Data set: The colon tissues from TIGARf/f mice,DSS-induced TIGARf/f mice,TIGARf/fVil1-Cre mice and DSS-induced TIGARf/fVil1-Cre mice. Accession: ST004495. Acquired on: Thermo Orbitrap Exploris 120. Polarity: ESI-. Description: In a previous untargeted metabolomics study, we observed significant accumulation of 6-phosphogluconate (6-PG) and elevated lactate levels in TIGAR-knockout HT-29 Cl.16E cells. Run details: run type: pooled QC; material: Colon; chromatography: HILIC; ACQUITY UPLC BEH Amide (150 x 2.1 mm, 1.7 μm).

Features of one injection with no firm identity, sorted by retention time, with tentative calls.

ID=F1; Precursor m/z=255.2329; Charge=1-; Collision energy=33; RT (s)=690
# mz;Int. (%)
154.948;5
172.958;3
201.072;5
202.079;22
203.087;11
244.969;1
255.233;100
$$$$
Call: C16H31O2-; most likely C16H32O2 as [M-H]-. No structure assigned.

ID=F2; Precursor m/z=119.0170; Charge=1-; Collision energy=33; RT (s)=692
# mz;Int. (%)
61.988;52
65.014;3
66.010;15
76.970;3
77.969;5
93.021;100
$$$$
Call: Likely inorganic or metal-containing ion. This scan alone may not settle the call.

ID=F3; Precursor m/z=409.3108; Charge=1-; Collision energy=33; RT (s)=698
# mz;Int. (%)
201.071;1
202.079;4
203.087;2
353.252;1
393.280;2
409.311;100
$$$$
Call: C28H41O2-; most likely C28H42O2 as [M-H]-. No structure assigned.

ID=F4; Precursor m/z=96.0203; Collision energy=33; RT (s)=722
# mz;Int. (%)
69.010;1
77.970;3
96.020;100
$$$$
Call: Best ion formula, uncertain: C3H2N3O-.

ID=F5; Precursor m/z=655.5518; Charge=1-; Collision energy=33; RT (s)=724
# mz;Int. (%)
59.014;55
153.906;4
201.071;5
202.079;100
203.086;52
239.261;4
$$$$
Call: Best ion formula, uncertain: C39H75O7-.

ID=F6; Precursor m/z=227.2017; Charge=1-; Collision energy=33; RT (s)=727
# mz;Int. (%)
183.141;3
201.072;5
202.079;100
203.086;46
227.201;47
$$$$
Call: Best ion formula, uncertain: C14H27O2-. Some main peaks are unassigned, so the spectrum may be mixed.

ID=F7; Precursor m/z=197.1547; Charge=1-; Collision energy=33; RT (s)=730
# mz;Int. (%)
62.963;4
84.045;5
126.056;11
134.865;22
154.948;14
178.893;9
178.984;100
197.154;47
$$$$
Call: Best ion formula, uncertain: C12H21O2-. Some main peaks are unassigned, so the spectrum may be mixed. The spectrum may be mixed.

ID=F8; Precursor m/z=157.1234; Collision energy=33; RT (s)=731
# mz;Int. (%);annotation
59.014;69;C2H3O2- (loss of C7H14)
112.923;31;
134.974;7;
157.123;100;precursor
$$$$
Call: C9H17O2-; most likely C9H18O2 as [M-H]-. No structure assigned. The spectrum may be mixed.
Candidates for C9H18O2 [M-H]-, with the chance of each: Heptyl acetate, CCCCCCCOC(C)=O: 0.15; other: 0.85

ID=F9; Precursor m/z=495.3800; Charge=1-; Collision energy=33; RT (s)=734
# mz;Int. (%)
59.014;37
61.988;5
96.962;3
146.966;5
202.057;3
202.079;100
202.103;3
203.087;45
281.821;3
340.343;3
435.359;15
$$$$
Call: Precursor loses C2H4O2 to 435.359. Small ions: 59.014 C2H3O2-. No formula scored well. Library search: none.

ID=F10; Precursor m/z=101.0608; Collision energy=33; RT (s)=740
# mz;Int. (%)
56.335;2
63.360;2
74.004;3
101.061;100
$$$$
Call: Best ion formula, uncertain: C5H9O2-. This scan alone may not settle the call.

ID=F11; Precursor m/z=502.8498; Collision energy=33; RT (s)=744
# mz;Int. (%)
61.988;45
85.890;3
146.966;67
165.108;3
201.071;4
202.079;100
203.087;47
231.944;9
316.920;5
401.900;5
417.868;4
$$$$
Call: Reads as salt cluster ion (N6O18Na4K-).

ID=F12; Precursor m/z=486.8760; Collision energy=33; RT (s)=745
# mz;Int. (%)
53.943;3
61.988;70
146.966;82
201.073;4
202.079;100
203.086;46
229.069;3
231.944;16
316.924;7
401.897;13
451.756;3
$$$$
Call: Likely inorganic or metal-containing ion.

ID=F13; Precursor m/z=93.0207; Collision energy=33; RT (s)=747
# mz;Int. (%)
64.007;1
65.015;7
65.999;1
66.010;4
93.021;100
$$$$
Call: C3HN4-; most likely C3H2N4 as [M-H]-. No structure assigned.

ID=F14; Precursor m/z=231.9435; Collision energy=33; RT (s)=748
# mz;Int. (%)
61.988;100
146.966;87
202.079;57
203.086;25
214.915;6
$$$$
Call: Reads as salt cluster ion (N3O9Na2-).

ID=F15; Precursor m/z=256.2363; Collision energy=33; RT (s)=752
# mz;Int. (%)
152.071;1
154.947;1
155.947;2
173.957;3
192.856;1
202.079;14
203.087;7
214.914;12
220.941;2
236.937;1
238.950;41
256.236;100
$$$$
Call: Composition C16H31O2-; not identified further. What was isolated is the M+1 isotope of that ion.

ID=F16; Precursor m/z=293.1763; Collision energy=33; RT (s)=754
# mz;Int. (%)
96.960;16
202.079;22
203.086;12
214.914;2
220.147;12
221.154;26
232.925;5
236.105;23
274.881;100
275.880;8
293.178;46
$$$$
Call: Best ion formula, uncertain: C17H25O4-. The spectrum may be mixed.
